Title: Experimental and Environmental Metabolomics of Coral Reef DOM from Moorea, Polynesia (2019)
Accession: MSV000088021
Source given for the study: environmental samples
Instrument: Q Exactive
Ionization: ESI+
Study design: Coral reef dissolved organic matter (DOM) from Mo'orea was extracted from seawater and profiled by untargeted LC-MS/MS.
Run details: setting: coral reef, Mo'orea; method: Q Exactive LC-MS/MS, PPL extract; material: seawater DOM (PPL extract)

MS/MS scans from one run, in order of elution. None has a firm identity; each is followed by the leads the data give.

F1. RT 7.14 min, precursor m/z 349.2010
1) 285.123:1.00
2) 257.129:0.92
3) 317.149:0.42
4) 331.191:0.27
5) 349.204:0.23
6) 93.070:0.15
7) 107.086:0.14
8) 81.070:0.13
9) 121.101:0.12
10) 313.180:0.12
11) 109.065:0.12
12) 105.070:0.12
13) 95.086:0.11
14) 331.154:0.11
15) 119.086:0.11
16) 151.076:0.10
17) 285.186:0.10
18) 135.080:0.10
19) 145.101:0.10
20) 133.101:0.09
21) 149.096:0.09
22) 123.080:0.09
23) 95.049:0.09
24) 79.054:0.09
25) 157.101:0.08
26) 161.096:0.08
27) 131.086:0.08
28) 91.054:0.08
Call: C20H29O5+; most likely C20H28O5 as [M+H]+. No structure assigned. Much of the strong signal is not assigned to this ion.

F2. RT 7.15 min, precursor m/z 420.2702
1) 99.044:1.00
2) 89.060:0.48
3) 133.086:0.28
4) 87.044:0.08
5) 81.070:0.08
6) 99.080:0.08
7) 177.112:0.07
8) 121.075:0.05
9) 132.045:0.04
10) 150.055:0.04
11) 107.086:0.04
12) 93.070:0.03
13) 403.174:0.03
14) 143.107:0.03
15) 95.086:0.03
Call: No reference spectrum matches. Formula candidates: C19H38N3O7+ 0.42. Low-mass fragments fit 133.086 C6H13O3+, 99.080 C6H11O+, 99.044 C5H7O2+, 89.060 C4H9O2+, 87.044 C4H7O2+, 81.070 C6H9+. Possible markers: 133.086 (polyethylene glycol unit), 89.060 (polyethylene glycol unit).

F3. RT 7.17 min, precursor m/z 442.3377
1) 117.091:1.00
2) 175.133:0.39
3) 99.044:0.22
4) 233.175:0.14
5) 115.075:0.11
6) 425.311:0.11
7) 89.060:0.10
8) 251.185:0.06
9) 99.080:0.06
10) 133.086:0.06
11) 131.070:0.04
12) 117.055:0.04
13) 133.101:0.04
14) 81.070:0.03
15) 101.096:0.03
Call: Likely PPG (7), CC(O)COC(C)COC(C)COC(C)COC(C)COC(C)COC(C)CO or a close isomer (C21H44O8, [M+NH4]+). Confidence 0.77.
Chance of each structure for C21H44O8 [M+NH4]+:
  PPG (7), CC(O)COC(C)COC(C)COC(C)COC(C)COC(C)COC(C)CO 0.43
  OCCCOCCCOCCCOCCCOCCCOCCCOCCCO 0.10
  CC(O)COCC(C)OCC(C)OCC(C)OCC(C)OCC(C)OCC(C)O 0.07
  something else 0.40
Peaks:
  89.060: C4H9O2+
  99.044: C5H7O2+
  99.080: C6H11O+
  115.075: C6H11O2+
  117.091: C6H13O2+
  133.086: C6H13O3+
  175.133: C9H19O3+
  233.175: C12H25O4+
  251.185: C12H27O5+
  425.311: C21H45O8+

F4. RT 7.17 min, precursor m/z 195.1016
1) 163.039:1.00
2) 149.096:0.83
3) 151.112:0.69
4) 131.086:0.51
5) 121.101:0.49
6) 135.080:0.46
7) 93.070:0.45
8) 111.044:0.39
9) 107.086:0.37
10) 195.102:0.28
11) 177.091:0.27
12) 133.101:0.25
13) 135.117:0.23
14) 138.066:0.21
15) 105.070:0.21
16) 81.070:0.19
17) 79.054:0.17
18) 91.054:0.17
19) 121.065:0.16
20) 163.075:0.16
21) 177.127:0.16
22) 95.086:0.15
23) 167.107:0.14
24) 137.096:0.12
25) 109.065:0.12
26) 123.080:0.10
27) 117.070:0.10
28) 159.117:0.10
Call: C11H15O3+; most likely C11H14O3 as [M+H]+. No structure assigned. Confidence 0.90.
Peaks:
  79.054: C6H7+
  81.070: C6H9+
  91.054: C7H7+
  93.070: C7H9+
  95.086: C7H11+
  105.070: C8H9+
  107.086: C8H11+
  109.065: C7H9O+
  111.044: C6H7O2+
  117.070: C9H9+
  121.065: C8H9O+
  121.101: C9H13+
  123.080: C8H11O+
  131.086: C10H11+
  133.101: C10H13+
  135.080: C9H11O+
  137.096: C9H13O+
  149.096: C10H13O+
  151.112: C10H15O+
  163.075: C10H11O2+
  167.107: C10H15O2+
  177.091: C11H13O2+
  195.102: C11H15O3+ precursor

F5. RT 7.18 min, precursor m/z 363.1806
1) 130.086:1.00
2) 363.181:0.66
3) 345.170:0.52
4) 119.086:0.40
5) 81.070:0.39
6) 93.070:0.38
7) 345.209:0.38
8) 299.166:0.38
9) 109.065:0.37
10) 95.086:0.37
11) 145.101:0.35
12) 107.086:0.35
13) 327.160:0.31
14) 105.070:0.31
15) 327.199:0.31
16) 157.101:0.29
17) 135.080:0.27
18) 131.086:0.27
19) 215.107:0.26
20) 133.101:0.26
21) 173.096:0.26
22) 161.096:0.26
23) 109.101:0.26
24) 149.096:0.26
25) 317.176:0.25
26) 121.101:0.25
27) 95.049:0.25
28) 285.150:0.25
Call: C20H27O6+; most likely C20H26O6 as [M+H]+. No structure assigned. Confidence 0.81.
Chance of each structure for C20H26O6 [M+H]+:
  Nodosin, C=C1C(=O)C23CC1CC(O)C2C12COC(O)C1C(C)(C)CCC2OC3=O 0.15
  something else 0.85
Peaks:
  81.070: C6H9+
  93.070: C7H9+
  95.049: C6H7O+
  95.086: C7H11+
  105.070: C8H9+
  107.086: C8H11+
  109.065: C7H9O+
  109.101: C8H13+
  119.086: C9H11+
  121.101: C9H13+
  131.086: C10H11+
  133.101: C10H13+
  135.080: C9H11O+
  145.101: C11H13+
  149.096: C10H13O+
  157.101: C12H13+
  161.096: C11H13O+
  173.096: C12H13O+
  215.107: C14H15O2+
  285.150: C18H21O3+
  327.160: C20H23O4+
  345.170: C20H25O5+
  363.181: C20H27O6+ precursor

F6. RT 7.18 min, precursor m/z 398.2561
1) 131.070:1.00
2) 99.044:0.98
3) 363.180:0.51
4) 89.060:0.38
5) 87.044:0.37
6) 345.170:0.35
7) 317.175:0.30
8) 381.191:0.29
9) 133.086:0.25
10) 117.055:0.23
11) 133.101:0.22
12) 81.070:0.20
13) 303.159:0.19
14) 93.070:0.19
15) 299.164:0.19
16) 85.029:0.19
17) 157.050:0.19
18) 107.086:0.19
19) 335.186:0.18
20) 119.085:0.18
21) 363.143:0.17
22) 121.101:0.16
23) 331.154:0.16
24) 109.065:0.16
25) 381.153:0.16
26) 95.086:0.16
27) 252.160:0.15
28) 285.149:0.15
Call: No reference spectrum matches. No formula scored well. Low-mass fragments fit 157.050 C7H9O4+, 133.101 C10H13+, 133.086 C6H13O3+, 131.070 C6H11O3+, 121.101 C9H13+, 119.085 C9H11+, 117.055 C5H9O3+, 109.065 C7H9O+, 107.086 C8H11+, 99.044 C5H7O2+, 95.086 C7H11+, 93.070 C7H9+, 89.060 C4H9O2+, 87.044 C4H7O2+, 85.029 C4H5O2+, 81.070 C6H9+. Possible markers: 133.086 (polyethylene glycol unit), 89.060 (polyethylene glycol unit).

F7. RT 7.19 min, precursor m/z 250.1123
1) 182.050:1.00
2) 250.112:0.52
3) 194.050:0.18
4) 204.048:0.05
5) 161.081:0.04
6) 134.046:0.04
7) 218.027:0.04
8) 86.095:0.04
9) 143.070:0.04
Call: Tentatively N-(3-methylbut-2-enyl)-2-methylsulfanyl-7H-purin-6-amine, CSc1nc(NCC=C(C)C)c2[nH]cnc2n1 (C11H15N5S, [M+H]+). Confidence 0.59.
Chance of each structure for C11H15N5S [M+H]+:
  N-(3-methylbut-2-enyl)-2-methylsulfanyl-7H-purin-6-amine, CSc1nc(NCC=C(C)C)c2[nH]cnc2n1 0.59
  something else 0.41
Peaks:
  134.046: C5H4N5+
  182.050: C6H8N5S+
  194.050: C7H8N5S+
  250.112: C11H16N5S+ precursor

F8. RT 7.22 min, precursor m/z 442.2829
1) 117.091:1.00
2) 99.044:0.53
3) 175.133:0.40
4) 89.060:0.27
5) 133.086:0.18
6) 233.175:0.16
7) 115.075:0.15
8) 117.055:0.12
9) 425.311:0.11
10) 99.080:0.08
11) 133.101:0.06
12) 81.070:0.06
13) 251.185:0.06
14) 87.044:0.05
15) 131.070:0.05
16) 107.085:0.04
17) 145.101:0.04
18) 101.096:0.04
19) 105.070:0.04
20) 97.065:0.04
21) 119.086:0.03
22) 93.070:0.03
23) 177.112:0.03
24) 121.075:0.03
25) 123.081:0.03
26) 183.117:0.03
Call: Tentative composition C20H44NO7S+. Another ion of the same compound would help confirm this. Confidence 0.69.
Peaks:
  81.070: C6H9+
  87.044: C4H7O2+
  89.060: C4H9O2+
  99.044: C5H7O2+
  99.080: C6H11O+
  107.085: C8H11+
  115.075: C6H11O2+
  117.055: C5H9O3+
  117.091: C6H13O2+
  131.070: C6H11O3+
  133.086: C6H13O3+
  133.101: C10H13+
  145.101: C11H13+
  175.133: C9H19O3+
  233.175: C12H25O4+
  251.185: C12H27O5+

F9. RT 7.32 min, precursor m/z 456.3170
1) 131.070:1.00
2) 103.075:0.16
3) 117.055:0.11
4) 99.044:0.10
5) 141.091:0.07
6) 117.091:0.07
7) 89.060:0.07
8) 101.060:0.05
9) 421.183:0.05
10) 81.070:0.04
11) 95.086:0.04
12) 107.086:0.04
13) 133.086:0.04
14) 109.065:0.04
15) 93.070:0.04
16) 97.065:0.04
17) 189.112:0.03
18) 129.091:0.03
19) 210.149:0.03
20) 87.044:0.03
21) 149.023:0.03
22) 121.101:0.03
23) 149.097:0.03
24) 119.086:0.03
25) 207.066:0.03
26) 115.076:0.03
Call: C21H46NO9+; most likely C21H42O9 as [M+NH4]+. No structure assigned. This scan alone may not settle the call. Confidence 0.79.
Chance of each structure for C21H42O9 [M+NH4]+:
  CC(O)COC(C)COC(C)COC(C)COC(C)COC(C)COC(C)C(=O)O (in silico) 0.14
  CC(O)COC(C)COC(C)COC(C)COC(C)COC(C)COCCC(=O)O 0.03
  something else 0.83
Peaks:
  81.070: C6H9+
  89.060: C4H9O2+
  99.044: C5H7O2+
  101.060: C5H9O2+
  103.075: C5H11O2+
  117.055: C5H9O3+
  117.091: C6H13O2+
  131.070: C6H11O3+
  141.091: C8H13O2+

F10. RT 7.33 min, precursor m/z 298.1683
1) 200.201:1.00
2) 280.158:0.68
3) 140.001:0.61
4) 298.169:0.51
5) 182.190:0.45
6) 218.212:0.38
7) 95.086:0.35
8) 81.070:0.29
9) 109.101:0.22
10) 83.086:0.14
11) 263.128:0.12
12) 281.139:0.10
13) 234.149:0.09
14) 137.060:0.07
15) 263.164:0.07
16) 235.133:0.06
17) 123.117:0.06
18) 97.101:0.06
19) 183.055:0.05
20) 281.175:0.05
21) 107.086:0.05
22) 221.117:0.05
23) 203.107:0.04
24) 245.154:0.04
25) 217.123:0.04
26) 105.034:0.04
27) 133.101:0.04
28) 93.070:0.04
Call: C12H28NO5S+; most likely C12H27NO5S as [M+H]+. No structure assigned. Confidence 0.87.
Peaks:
  81.070: C6H9+
  83.086: C6H11+
  95.086: C7H11+
  97.101: C7H13+
  107.086: C8H11+
  109.101: C8H13+
  123.117: C9H15+
  137.060: C8H9O2+
  140.001: C2H6NO4S+
  200.201: C12H26NO+
  218.212: C12H28NO2+
  280.158: C12H26NO4S+
  298.169: C12H28NO5S+ precursor

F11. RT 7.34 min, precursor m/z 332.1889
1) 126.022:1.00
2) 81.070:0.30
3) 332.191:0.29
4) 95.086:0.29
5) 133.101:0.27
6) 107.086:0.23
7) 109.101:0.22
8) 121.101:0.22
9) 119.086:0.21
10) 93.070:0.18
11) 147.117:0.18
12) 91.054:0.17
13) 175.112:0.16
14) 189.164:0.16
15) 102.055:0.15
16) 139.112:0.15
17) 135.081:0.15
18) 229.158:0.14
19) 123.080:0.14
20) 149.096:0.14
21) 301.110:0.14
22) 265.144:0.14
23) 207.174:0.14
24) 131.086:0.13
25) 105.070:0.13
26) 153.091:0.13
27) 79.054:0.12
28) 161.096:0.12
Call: Tentatively the lipid FA 14:2 amide of taurine (C16H29NO4S, [M+H]+). Confidence 0.73.
Peaks:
  79.054: C6H7+
  81.070: C6H9+
  91.054: C7H7+
  93.070: C7H9+
  95.086: C7H11+
  102.055: C4H8NO2+
  105.070: C8H9+
  107.086: C8H11+
  109.101: C8H13+
  119.086: C9H11+
  121.101: C9H13+
  123.080: C8H11O+
  126.022: C2H8NO3S+
  131.086: C10H11+
  133.101: C10H13+
  135.081: C9H11O+
  139.112: C9H15O+
  147.117: C11H15+
  149.096: C10H13O+
  153.091: C9H13O2+
  161.096: C11H13O+
  175.112: C12H15O+
  189.164: C14H21+
  207.174: C14H23O+
  229.158: C16H21O+
  332.191: C16H30NO4S+ precursor

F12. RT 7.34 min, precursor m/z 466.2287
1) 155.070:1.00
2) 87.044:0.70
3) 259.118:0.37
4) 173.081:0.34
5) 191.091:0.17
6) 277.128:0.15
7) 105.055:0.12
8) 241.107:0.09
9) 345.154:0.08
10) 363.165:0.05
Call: Likely CC(O)CC(=O)OC(C)CC(=O)OC(C)CC(=O)OC(C)CC(=O)OC(C)CC(=O)O (C20H32O11, [M+NH4]+). Confidence 0.74.
Chance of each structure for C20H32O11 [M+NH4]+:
  CC(O)CC(=O)OC(C)CC(=O)OC(C)CC(=O)OC(C)CC(=O)OC(C)CC(=O)O 0.74
  something else 0.26
Peaks:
  87.044: C4H7O2+
  105.055: C4H9O3+
  155.070: C8H11O3+
  173.081: C8H13O4+
  191.091: C8H15O5+
  241.107: C12H17O5+
  259.118: C12H19O6+
  277.128: C12H21O7+
  345.154: C16H25O8+
  363.165: C16H27O9+

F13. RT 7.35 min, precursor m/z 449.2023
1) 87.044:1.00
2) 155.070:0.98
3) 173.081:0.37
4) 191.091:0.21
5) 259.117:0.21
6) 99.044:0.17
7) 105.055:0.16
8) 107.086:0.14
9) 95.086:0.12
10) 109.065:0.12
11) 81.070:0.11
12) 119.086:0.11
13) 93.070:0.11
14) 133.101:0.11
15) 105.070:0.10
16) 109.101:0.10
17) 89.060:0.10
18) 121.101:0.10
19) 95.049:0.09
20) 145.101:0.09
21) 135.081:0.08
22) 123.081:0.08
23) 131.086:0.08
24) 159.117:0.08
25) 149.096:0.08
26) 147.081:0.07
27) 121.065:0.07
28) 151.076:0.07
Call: Tentatively CC(O)CC(=O)OC(C)CC(=O)OC(C)CC(=O)OC(C)CC(=O)OC(C)CC(=O)O or a related isomer (C20H32O11, [M+H]+). Confidence 0.51.
Chance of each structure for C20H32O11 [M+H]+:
  CC(O)CC(=O)OC(C)CC(=O)OC(C)CC(=O)OC(C)CC(=O)OC(C)CC(=O)O 0.31
  something else 0.69
Peaks:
  81.070: C6H9+
  87.044: C4H7O2+
  89.060: C4H9O2+
  93.070: C7H9+
  95.049: C6H7O+
  95.086: C7H11+
  99.044: C5H7O2+
  105.055: C4H9O3+
  105.070: C8H9+
  107.086: C8H11+
  109.065: C7H9O+
  109.101: C8H13+
  119.086: C9H11+
  121.065: C8H9O+
  121.101: C9H13+
  123.081: C8H11O+
  131.086: C10H11+
  133.101: C10H13+
  135.081: C9H11O+
  145.101: C11H13+
  147.081: C10H11O+
  149.096: C10H13O+
  151.076: C9H11O2+
  155.070: C8H11O3+
  159.117: C12H15+
  173.081: C8H13O4+
  191.091: C8H15O5+
  259.117: C12H19O6+

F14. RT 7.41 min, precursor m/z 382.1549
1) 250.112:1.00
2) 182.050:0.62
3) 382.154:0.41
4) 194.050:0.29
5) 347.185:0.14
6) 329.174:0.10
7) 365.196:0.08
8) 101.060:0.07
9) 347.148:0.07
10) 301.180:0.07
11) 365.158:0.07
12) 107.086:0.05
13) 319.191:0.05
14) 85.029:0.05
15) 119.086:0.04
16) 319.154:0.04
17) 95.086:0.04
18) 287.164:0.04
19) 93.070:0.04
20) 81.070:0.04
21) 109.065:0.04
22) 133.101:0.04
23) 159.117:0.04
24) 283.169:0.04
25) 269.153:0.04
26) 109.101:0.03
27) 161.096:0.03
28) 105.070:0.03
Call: Tentatively CSc1nc(NCC=C(C)C)c2ncn(C3OC(CO)C(O)C3O)c2n1 (C16H23N5O4S, [M+H]+). This scan alone may not settle the call. Confidence 0.67.
Chance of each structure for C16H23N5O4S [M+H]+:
  CSc1nc(NCC=C(C)C)c2ncn(C3OC(CO)C(O)C3O)c2n1 0.67
  something else 0.33
Peaks:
  85.029: C4H5O2+
  95.086: C7H11+
  101.060: C5H9O2+
  107.086: C8H11+
  119.086: C9H11+
  182.050: C6H8N5S+
  194.050: C7H8N5S+
  250.112: C11H16N5S+
  382.154: C16H24N5O4S+ precursor

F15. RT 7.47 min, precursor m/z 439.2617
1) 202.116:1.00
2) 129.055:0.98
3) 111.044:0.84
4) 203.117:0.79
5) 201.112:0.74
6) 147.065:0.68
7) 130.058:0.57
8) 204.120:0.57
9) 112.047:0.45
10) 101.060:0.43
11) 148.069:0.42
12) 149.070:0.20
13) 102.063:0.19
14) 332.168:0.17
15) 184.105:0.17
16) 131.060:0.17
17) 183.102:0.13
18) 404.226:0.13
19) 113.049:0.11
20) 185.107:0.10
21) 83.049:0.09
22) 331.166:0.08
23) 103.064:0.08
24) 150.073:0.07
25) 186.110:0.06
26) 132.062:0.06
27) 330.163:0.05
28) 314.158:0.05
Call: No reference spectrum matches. No formula scored well. Losses from the precursor: H2O + NH3 to 404.226. Low-mass fragments fit 147.065 C6H11O4+, 129.055 C6H9O3+, 111.044 C6H7O2+, 101.060 C5H9O2+, 83.049 C5H7O+.

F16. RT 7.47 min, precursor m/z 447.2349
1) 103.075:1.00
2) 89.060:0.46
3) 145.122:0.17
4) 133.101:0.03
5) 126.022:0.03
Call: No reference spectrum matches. Formula candidates: C23H36NaO7+ 0.15; C20H35N2O9+ 0.08. Low-mass fragments fit 145.122 C8H17O2+, 103.075 C5H11O2+, 89.060 C4H9O2+. Possible markers: 89.060 (polyethylene glycol unit).

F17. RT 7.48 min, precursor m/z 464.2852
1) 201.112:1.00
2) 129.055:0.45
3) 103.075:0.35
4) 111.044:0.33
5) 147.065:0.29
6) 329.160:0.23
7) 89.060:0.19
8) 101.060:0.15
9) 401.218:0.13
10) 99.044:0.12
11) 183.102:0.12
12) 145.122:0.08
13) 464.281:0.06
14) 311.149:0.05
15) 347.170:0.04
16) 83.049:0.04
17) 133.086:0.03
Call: C22H42NO9+; most likely C22H38O9 as [M+NH4]+. No structure assigned. Confidence 0.81.
Peaks:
  89.060: C4H9O2+
  99.044: C5H7O2+
  101.060: C5H9O2+
  103.075: C5H11O2+
  111.044: C6H7O2+
  129.055: C6H9O3+
  145.122: C8H17O2+
  147.065: C6H11O4+
  183.102: C10H15O3+
  201.112: C10H17O4+
  347.170: C16H27O8+
  401.218: C20H33O8+
  464.281: C22H42NO9+ precursor

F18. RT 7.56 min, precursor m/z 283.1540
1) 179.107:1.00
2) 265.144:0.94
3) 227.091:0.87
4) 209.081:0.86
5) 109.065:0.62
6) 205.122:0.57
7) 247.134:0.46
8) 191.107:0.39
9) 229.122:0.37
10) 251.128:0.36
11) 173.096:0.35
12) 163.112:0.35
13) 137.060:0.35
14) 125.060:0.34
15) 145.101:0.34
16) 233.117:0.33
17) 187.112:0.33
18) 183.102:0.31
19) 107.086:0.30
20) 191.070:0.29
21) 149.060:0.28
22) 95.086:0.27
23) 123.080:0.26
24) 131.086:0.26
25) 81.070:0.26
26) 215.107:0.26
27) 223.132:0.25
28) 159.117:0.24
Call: C15H23O5+; most likely C15H22O5 as [M+H]+. No structure assigned. This scan alone may not settle the call. Confidence 0.79.
Chance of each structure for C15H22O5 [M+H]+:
  artemisinin, CC1CCC2C(C)C(=O)OC3OC4(C)CCC1C32OO4 0.40
  CC1C2(O)CC34CC(=O)OC3(CC(O)C4C)C1(C)CO2 0.09
  CC1CCC2CC(=O)OC3(C)OC4(C)CCC1C23OO4 0.08
  CC1CCC2C(C)C(=O)OC23C2OOC(C)(CCC13)O2 0.08
  3,4-dimethyl-5-carboxyethyl-2-furanhexanoic acid, Cc1c(CCCCCC(=O)O)oc(CCC(=O)O)c1C 0.05
  something else 0.30
Peaks:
  81.070: C6H9+
  95.086: C7H11+
  107.086: C8H11+
  109.065: C7H9O+
  123.080: C8H11O+
  125.060: C7H9O2+
  131.086: C10H11+
  137.060: C8H9O2+
  145.101: C11H13+
  149.060: C9H9O2+
  159.117: C12H15+
  163.112: C11H15O+
  173.096: C12H13O+
  179.107: C11H15O2+
  183.102: C10H15O3+
  187.112: C13H15O+
  191.107: C12H15O2+
  205.122: C13H17O2+
  209.081: C11H13O4+
  215.107: C14H15O2+
  227.091: C11H15O5+
  229.122: C15H17O2+
  233.117: C14H17O3+
  247.134: C15H19O3+
  251.128: C14H19O4+
  265.144: C15H21O4+

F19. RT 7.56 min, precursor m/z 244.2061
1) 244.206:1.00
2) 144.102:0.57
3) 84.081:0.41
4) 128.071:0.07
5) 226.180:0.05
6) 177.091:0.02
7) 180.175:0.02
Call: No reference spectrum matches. No formula scored well. Low-mass fragments fit 84.081 C5H10N+. Possible markers: 84.081 (lysine or pipecolate immonium).
